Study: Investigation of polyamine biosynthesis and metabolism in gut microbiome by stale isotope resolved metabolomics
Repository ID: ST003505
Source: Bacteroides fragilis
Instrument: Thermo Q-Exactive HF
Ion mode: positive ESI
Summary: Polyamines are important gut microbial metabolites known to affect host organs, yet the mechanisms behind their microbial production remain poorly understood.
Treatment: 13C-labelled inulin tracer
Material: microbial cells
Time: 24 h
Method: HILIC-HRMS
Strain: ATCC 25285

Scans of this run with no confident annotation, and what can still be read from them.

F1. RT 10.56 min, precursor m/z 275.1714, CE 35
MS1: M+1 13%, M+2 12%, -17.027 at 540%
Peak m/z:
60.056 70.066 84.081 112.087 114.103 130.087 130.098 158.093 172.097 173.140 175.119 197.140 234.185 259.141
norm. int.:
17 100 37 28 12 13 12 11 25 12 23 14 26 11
C11H23N4O4+; most likely C11H22N4O4 as [M+H]+. No structure assigned.
Annotated peaks: 70.066 C4H8N+ | 84.081 C5H10N+ | 112.087 C5H10N3+ | 114.103 C5H12N3+ | 130.087 C6H12NO2+ | 130.098 C5H12N3O+ | 158.093 C6H12N3O2+ | 172.097 C8H14NO3+ | 173.140 C7H17N4O+ | 175.119 C6H15N4O2+ | 197.140 C9H17N4O+ | 259.141 C10H19N4O4+

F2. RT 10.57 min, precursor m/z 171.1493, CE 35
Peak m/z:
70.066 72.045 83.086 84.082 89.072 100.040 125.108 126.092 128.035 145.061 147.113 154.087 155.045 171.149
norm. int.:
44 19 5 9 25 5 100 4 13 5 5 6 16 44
C9H19N2O+; most likely C9H18N2O as [M+H]+. No structure assigned. The spectrum may be mixed.
Annotated peaks: 70.066 C4H8N+ | 72.045 C3H6NO+ | 83.086 C6H11+ | 84.082 C5H10N+ | 89.072 C3H9N2O+ | 125.108 C7H13N2+ | 126.092 C7H12NO+ | 171.149 C9H19N2O+ precursor

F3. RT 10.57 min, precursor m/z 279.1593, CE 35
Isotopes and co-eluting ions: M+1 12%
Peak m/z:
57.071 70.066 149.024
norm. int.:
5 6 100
C16H23O4+; most likely C16H22O4 as [M+H]+. No structure assigned. This scan alone may not settle the call.
Candidates for C16H22O4 [M+H]+, with the chance of each: Dibutyl phthalate, CCCCOC(=O)c1ccccc1C(=O)OCCCC 0.23 | Diisobutyl phthalate, CC(C)COC(=O)c1ccccc1C(=O)OCC(C)C 0.10 | Octyl hydrogen phthalate, CCCCCCCCOC(=O)c1ccccc1C(=O)O 0.08 | 1-O-butyl 2-O-tert-butyl benzene-1,2-dicarboxylate, CCCCOC(=O)c1ccccc1C(=O)OC(C)(C)C 0.03 | something else 0.56
Annotated peaks: 57.071 C4H9+ | 149.024 C8H5O3+

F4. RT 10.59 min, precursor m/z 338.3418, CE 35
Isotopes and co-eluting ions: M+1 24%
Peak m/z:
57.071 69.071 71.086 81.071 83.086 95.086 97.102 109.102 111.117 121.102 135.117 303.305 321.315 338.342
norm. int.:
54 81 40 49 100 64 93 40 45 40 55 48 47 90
C22H44NO+; most likely C22H43NO as [M+H]+. No structure assigned.
Annotated peaks: 57.071 C4H9+ | 69.071 C5H9+ | 71.086 C5H11+ | 81.071 C6H9+ | 83.086 C6H11+ | 95.086 C7H11+ | 97.102 C7H13+ | 109.102 C8H13+ | 111.117 C8H15+ | 121.102 C9H13+ | 135.117 C10H15+ | 303.305 C22H39+ | 321.315 C22H41O+ | 338.342 C22H44NO+ precursor

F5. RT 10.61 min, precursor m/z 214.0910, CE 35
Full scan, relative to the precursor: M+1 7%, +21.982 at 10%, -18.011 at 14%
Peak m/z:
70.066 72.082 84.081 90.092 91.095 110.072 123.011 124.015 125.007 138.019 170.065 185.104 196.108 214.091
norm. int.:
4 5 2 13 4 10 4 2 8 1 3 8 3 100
By mass alone: 90.092 C4H12NO+, 84.081 C5H10N+, 72.082 C4H10N+. Commonly read as 84.081 (lysine or pipecolate immonium), though other structures fit. Formula: undetermined. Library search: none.

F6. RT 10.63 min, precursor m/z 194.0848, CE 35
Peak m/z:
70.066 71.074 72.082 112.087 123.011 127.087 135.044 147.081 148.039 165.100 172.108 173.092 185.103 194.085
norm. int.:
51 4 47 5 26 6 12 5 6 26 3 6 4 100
Tentative composition C7H16NO3S+. The spectrum may be mixed.
Candidates, with the chance of each: C=C[N+](C)(C)CCCS(=O)(=O)O as [M]+ (in silico) 0.13 | 3-[2-hydroxypropyl(methyl)amino]propane-1-sulfonic acid, CC(O)CN(C)CCCS(=O)(=O)O as [M+H-H2O]+ 0.05 | C[N+](C)(CCO)CCCS(=O)(=O)[O-] as [M+H-H2O]+ 0.04 | something else 0.78
Annotated peaks: 70.066 C4H8N+ | 72.082 C4H10N+ | 123.011 C3H7O3S+ | 194.085 C7H16NO3S+ precursor

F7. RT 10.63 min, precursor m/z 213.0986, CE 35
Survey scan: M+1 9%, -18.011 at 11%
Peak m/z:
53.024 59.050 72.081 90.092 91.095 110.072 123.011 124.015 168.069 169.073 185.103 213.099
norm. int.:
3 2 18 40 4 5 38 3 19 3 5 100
Ion formula C7H18NO4S+; adduct and structure open. What was isolated is the M+1 isotope of that ion.

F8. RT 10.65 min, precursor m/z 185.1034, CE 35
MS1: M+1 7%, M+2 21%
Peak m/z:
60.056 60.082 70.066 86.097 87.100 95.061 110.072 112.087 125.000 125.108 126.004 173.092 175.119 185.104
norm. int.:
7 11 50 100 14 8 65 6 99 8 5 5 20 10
Tentative composition C7H13N4O2+.
Annotated peaks: 60.082 C3H10N+ | 70.066 C4H8N+ | 86.097 C5H12N+ | 95.061 C5H7N2+ | 110.072 C5H8N3+ | 112.087 C5H10N3+ | 185.104 C7H13N4O2+ precursor

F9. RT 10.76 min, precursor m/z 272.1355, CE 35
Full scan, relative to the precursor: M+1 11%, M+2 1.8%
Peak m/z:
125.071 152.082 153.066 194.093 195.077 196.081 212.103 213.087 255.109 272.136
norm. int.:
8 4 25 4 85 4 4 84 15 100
C10H18N5O4+; most likely C10H17N5O4 as [M+H]+. No structure assigned.
Candidates for C10H17N5O4 [M+H]+, with the chance of each: cyclo(L-arginyl-aspartyl), N=C(N)NCCCC1NC(=O)C(CC(=O)O)NC1=O 0.30 | something else 0.70
Annotated peaks: 125.071 C6H9N2O+ | 152.082 C7H10N3O+ | 153.066 C7H9N2O2+ | 194.093 C9H12N3O2+ | 195.077 C9H11N2O3+ | 212.103 C9H14N3O3+ | 213.087 C9H13N2O4+ | 255.109 C10H15N4O4+ | 272.136 C10H18N5O4+ precursor

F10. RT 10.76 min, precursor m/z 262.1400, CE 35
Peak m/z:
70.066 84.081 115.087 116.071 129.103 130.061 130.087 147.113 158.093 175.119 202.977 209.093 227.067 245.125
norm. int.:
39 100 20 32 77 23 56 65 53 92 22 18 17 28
[M+H]+ of C10H19N3O5; a weak lead is Alpha-Aspartyl-lysine, NCCCCC(NC(=O)C(N)CC(=O)O)C(=O)O or something close to it. The spectrum may be mixed.
Candidates for C10H19N3O5 [M+H]+, with the chance of each: Alpha-Aspartyl-lysine, NCCCCC(NC(=O)C(N)CC(=O)O)C(=O)O 0.26 | something else 0.74
Annotated peaks: 70.066 C4H8N+ | 84.081 C5H10N+ | 115.087 C5H11N2O+ | 116.071 C5H10NO2+ | 129.103 C6H13N2O+ | 130.061 C4H8N3O2+ | 130.087 C6H12NO2+ | 147.113 C6H15N2O2+ | 158.093 C6H12N3O2+ | 209.093 C10H13N2O3+

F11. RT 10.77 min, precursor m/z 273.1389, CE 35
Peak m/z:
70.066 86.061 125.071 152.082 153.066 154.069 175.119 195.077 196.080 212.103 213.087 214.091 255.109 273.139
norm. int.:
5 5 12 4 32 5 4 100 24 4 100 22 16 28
C10H18N5O4+; most likely C10H17N5O4 as [M+H]+. No structure assigned. Likely class: Carboxylic acids and derivatives. What was isolated is the M+1 isotope of that ion.

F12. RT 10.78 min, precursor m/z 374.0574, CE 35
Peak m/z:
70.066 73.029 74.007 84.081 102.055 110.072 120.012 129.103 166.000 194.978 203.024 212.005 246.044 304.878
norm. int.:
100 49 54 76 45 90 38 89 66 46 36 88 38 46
Mass differences fit C6H10O5 to 212.005. By mass alone: 129.103 C6H13N2O+, 110.072 C5H8N3+, 102.055 C4H8NO2+, 84.081 C5H10N+, 73.029 C3H5O2+, 70.066 C4H8N+. Commonly read as 110.072 (histidine immonium), 84.081 (lysine or pipecolate immonium), 70.066 (proline immonium), though other structures fit. Candidate ion formulas, none certain: C14H17ClN3O5S+ 0.13. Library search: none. The spectrum may be mixed.

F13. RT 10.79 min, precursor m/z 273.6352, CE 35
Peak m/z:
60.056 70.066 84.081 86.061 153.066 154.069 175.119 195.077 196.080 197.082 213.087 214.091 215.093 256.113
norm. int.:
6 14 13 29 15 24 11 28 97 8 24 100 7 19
By mass alone: 70.066 C4H8N+. Formula: undetermined. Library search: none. The spectrum may be mixed.

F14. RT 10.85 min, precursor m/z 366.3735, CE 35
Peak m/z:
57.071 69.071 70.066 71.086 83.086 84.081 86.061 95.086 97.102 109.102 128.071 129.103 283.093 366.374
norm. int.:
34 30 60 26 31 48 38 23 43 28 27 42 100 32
Tentative composition C24H48NO+. The spectrum may be mixed.
Annotated peaks: 57.071 C4H9+ | 69.071 C5H9+ | 70.066 C4H8N+ | 71.086 C5H11+ | 83.086 C6H11+ | 84.081 C5H10N+ | 86.061 C4H8NO+ | 95.086 C7H11+ | 97.102 C7H13+ | 109.102 C8H13+ | 366.374 C24H48NO+ precursor

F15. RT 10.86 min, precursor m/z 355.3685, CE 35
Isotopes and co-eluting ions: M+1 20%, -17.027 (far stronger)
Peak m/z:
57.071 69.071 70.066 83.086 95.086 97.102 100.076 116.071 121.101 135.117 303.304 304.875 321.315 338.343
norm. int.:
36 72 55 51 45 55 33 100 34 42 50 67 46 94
Ion formula C22H47N2O+; adduct and structure open.
Annotated peaks: 57.071 C4H9+ | 69.071 C5H9+ | 70.066 C4H8N+ | 83.086 C6H11+ | 95.086 C7H11+ | 97.102 C7H13+ | 100.076 C5H10NO+ | 121.101 C9H13+ | 135.117 C10H15+ | 338.343 C22H44NO+
